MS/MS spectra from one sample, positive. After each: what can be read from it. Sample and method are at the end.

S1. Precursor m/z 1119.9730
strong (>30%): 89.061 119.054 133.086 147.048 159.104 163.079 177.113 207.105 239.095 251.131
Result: Fragments with one fitting formula: 133.086 C6H13O3+. Observed at 580 s.

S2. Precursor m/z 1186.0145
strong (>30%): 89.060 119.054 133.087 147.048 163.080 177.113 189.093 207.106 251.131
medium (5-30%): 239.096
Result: Fragments with one fitting formula: 133.087 C6H13O3+, 89.060 C4H9O2+. Observed at 590 s.

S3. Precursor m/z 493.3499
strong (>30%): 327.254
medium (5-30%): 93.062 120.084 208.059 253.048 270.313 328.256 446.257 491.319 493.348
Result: Best ion formula, uncertain: C27H50NaO6+. Observed at 533 s.

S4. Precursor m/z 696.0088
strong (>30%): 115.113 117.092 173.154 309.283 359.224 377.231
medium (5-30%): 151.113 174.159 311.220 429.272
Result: Fragments with one fitting formula: 173.154 C10H21O2+, 151.113 C10H15O+, 115.113 C7H15O+. Observed at 539 s.

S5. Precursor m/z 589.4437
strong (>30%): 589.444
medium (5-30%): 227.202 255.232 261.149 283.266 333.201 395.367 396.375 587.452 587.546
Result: Best ion formula, uncertain: C36H61O6+. A better scan would help confirm this. Observed at 559 s.

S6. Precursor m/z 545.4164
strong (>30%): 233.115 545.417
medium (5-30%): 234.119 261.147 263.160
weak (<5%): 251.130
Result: Best ion formula, uncertain: C34H57O5+. A better scan would help confirm this. Observed at 546 s.

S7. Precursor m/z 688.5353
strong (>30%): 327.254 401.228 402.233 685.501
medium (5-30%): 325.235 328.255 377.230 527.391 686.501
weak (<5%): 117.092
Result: The ion is C38H74NO9+. A better scan would help confirm this. Some main peaks are unassigned, so the spectrum may be mixed. Observed at 562 s.

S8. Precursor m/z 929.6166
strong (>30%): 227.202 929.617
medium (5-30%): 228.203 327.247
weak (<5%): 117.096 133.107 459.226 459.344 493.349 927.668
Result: No confident match or formula. Observed at 520 s.

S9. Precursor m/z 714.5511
strong (>30%): 262.253 [C18H32N+]
medium (5-30%): 227.201 [C14H27O2+] 250.253 [C17H32N+] 263.256 280.265 [C18H34NO+] 311.290 516.475 517.478 534.483 535.497
Result: Tentatively the lipid HexCer 34:2;O3 (C40H75NO9, [M+H]+). Observed at 509 s.

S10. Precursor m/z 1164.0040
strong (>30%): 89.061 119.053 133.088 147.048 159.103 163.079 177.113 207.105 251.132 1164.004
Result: Fragments with one fitting formula: 159.103 C8H15O3+, 89.061 C4H9O2+. Observed at 580 s.

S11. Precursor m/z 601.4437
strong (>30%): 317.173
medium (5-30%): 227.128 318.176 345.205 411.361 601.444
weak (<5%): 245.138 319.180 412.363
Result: Best ion formula, uncertain: C37H61O6+. A better scan would help confirm this. Observed at 541 s.

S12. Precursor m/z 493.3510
strong (>30%): 327.254 [C19H35O4+] 493.350 [C27H50NaO6+ (precursor)]
medium (5-30%): 328.257 349.235 [C19H34NaO4+]
weak (<5%): 329.259
Result: Best ion formula, uncertain: C27H50NaO6+. Observed at 519 s.

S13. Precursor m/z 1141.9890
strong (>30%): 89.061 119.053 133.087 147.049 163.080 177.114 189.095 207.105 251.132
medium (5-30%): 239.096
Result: No confident match or formula. Observed at 578 s.

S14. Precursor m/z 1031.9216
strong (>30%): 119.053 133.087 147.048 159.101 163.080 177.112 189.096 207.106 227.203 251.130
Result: Fragments with one fitting formula: 133.087 C6H13O3+. Observed at 573 s.

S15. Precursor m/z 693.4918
strong (>30%): 327.254 [C19H35O4+] 693.491 [C38H70NaO9+ (precursor)]
medium (5-30%): 328.257 527.393 549.375 [C30H54NaO7+]
weak (<5%): 127.113 [C8H15O+] 329.259 407.277 528.399 550.379
Result: Tentatively CCCCCCCC(=O)OCC(COCC(COC(=O)CCCCCCC)OC(=O)CCCCCCC)OC(=O)CCCCCCC (C38H70O9, [M+Na]+). Observed at 566 s.
Ranked candidates for C38H70O9 [M+Na]+: 58% CCCCCCCC(=O)OCC(COCC(COC(=O)CCCCCCC)OC(=O)CCCCCCC)OC(=O)CCCCCCC | 6% CCCCCCCC(=O)OCC(O)CC(CCCCCC)C(=O)OC(COC(=O)CCCCCCC)COC(=O)CCCCCCC | 36% other

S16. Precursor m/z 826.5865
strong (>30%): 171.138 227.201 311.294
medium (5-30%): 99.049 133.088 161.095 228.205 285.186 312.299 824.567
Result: Fragments with one fitting formula: 171.138 C10H19O2+. Observed at 476 s.

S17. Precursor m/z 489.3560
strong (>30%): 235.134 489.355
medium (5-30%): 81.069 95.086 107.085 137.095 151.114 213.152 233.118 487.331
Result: Best ion formula, uncertain: C30H49O5+. Observed at 500 s.

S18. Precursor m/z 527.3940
strong (>30%): 327.254 [C19H35O4+]
medium (5-30%): 107.085 [C8H11+] 125.095 [C8H13O+] 179.112 227.126 245.138 [C12H21O5+] 328.256 341.304 [C21H41O3+] 524.596 527.393 [C30H55O7+ (precursor)]
Result: Best ion formula, uncertain: C30H55O7+. Observed at 491 s.

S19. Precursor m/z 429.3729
strong (>30%): 429.372 [C29H49O2+ (precursor)]
medium (5-30%): 95.086 [C7H11+] 107.087 145.103 157.102 [C12H13+] 175.112 [C12H15O+] 253.195 393.352 [C29H45+] 411.362 [C29H47O+] 412.365
Result: [M+H]+ of C29H48O2; a weak lead is CCC(CCC(C)C1CCC2C3C(=O)C=C4CC(O)CCC4(C)C3CCC12C)C(C)C or something close to it. Likely class: Steroids and steroid derivatives. Observed at 511 s.
Ranked candidates for C29H48O2 [M+H]+: 24% CCC(CCC(C)C1CCC2C3C(=O)C=C4CC(O)CCC4(C)C3CCC12C)C(C)C | 10% 6alpha-hydroxystigmast-4-en-3-one, CCC(CCC(C)C1CCC2C3CC(O)C4=CC(=O)CCC4(C)C3CCC12C)C(C)C | 5% CCC(CCC(C)C1CCC2C3C(C=O)=C4CC(O)CCC4(C)C3CCC12C)C(C)C | 61% other

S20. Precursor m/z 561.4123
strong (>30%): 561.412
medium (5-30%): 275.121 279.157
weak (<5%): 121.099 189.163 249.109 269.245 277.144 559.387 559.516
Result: Best ion formula, uncertain: C32H58NaO6+. This ion alone may not settle the call. Observed at 533 s.

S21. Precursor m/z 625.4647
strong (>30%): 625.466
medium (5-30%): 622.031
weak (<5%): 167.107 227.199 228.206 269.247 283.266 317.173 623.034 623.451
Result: Best ion formula, uncertain: C34H66NaO8+. This ion alone may not settle the call. Observed at 540 s.

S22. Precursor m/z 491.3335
strong (>30%): 125.098 325.239 [C19H33O4+] 327.251 [C17H36NaO4+] 491.334 [C27H48NaO6+ (precursor)]
medium (5-30%): 97.103 126.101 326.238 328.260 349.234 [C19H34NaO4+] 489.394
Result: Best ion formula, uncertain: C27H48NaO6+. Observed at 512 s.

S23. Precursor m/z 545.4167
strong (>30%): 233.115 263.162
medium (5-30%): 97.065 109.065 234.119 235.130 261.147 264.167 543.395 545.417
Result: Best ion formula, uncertain: C34H57O5+. A better scan would help confirm this. Observed at 548 s.

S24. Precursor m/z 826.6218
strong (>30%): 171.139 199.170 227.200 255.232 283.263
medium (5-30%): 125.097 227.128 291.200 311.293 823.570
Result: Fragments with one fitting formula: 171.139 C10H19O2+, 125.097 C8H13O+. Observed at 517 s.

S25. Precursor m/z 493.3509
strong (>30%): 327.252 328.256 493.347 [C27H50NaO6+ (precursor)]
medium (5-30%): 109.103 119.085 [C9H11+] 169.049 [C8H9O4+] 175.104 195.100 [C9H16NaO3+] 331.146 491.367
Result: Best ion formula, uncertain: C27H50NaO6+. Observed at 530 s.

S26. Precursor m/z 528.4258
strong (>30%): 167.108 [C10H15O2+] 191.106 [C12H15O2+] 209.118 [C12H17O3+]
medium (5-30%): 101.060 [C5H9O2+] 139.074 149.097 [C10H13O+] 181.121 [C11H17O2+] 210.122 227.127 [C12H19O4+] 493.386 [C30H53O5+]
Result: Likely formula C30H54O6 ([M+NH4]+, ion C30H58NO6+). Observed at 507 s.

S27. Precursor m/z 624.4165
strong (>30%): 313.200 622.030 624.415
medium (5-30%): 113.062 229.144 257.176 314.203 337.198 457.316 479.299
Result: Unassigned. Observed at 517 s.

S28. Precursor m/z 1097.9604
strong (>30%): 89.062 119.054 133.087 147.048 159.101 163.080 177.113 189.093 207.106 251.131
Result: Fragments with one fitting formula: 133.087 C6H13O3+. Observed at 585 s.

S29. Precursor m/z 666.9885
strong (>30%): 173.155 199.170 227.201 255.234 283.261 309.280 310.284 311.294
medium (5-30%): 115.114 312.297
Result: Fragments with one fitting formula: 173.155 C10H21O2+. Observed at 530 s.

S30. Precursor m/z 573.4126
strong (>30%): 317.172 [C17H26NaO4+] 327.254 [C19H35O4+]
medium (5-30%): 100.113 101.072 227.127 [C12H19O4+] 318.176 319.188 [C17H28NaO4+] 328.260 571.455 573.412 [C33H58NaO6+ (precursor)]
Result: Likely formula C33H58O6 ([M+Na]+, ion C33H58NaO6+). A better scan would help confirm this. Observed at 518 s.

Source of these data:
Organism or sample type: Homo sapiens
Acquired on: maXis
Time: lab visit
Material: face skin swab
Method: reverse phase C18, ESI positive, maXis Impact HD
Extract: methanol 100%
Clinical group: transplant recipients, chronic illness
Side: Right
Treatment: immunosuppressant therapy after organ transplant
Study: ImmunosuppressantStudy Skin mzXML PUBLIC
